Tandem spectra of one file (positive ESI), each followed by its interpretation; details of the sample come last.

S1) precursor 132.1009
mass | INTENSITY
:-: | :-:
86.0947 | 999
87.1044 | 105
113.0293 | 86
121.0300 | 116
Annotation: Likely formula C6H13NO2 ([M+H]+, ion C6H14NO2+). Retention time: 225 s.
Structure candidates for C6H13NO2 [M+H]+, most likely first: Isoleucine, CCC(C)C(N)C(=O)O (30%); Leucine, CC(C)CC(N)C(=O)O (3%); something else (67%)
Fragment ions: m/z 86.0947 C5H12N+ (loss of CH2O2)

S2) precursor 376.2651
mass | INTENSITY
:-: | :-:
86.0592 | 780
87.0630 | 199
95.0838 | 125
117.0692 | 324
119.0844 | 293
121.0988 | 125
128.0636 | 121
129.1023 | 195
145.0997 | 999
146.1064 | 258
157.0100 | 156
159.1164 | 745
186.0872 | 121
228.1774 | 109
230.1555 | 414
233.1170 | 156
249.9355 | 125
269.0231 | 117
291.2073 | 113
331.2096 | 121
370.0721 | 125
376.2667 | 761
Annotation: Small ions: 159.1164 C12H15+, 86.0592 C4H8NO+. No formula scored well. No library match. Retention time: 346 s.

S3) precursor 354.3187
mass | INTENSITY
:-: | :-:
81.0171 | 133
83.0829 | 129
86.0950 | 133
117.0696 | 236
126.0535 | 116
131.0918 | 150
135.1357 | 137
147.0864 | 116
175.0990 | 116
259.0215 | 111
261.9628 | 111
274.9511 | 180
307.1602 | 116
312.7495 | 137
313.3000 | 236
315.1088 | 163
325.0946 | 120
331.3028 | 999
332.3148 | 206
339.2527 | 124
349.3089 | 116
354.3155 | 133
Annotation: Small ions: 117.0696 C9H9+, 86.0950 C5H12N+. No formula scored well. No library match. Retention time: 422 s.

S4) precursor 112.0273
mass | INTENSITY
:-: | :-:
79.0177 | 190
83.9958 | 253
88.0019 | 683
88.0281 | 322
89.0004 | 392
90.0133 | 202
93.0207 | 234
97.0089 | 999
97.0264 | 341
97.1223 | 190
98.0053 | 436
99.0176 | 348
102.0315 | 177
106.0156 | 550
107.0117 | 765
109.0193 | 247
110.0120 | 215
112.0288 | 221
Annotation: Neutral losses: C2H4 to 83.9958. No formula scored well. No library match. Retention time: 280 s.

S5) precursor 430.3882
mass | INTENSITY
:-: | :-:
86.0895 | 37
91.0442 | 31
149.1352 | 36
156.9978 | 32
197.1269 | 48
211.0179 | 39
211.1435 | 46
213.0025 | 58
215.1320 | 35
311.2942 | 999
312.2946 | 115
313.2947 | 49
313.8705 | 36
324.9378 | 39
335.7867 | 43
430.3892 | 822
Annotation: Best ion formula, uncertain: C25H52NO4+. Retention time: 315 s.
Fragment ions: m/z 311.2942 C20H39O2+; m/z 430.3892 precursor

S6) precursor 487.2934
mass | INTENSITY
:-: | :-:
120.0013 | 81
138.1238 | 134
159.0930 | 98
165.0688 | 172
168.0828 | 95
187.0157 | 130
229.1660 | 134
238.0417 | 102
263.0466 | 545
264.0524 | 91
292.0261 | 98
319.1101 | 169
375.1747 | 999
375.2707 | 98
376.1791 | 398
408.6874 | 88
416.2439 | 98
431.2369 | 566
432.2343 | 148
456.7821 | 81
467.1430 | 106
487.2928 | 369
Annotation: Best ion formula, uncertain: C29H44O4P+. A better scan would help confirm this. Retention time: 382 s.

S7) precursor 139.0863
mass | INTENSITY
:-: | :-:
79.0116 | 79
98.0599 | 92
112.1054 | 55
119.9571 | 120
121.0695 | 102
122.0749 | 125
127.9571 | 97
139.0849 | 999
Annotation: Best ion formula, uncertain: C7H11N2O+. A better scan would help confirm this. Retention time: 405 s.

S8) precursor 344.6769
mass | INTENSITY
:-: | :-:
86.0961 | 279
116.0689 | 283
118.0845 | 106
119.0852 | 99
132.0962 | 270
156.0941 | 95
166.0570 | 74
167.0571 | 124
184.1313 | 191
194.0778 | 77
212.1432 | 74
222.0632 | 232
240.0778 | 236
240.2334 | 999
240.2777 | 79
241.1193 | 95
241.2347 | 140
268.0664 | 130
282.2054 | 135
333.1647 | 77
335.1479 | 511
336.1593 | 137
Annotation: Small ions: 119.0852 C9H11+, 118.0845 C5H12NO2+, 116.0689 C5H10NO2+, 86.0961 C5H12N+. Commonly read as 86.0961 (leucine or isoleucine immonium), though other structures fit. No formula scored well. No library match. Retention time: 211 s.

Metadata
Mass spectrometer: maXis 4G
Study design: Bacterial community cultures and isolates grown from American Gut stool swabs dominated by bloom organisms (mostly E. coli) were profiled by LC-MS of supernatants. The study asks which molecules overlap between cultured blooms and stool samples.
Run type: blank
Title: AMG Bloom Attack
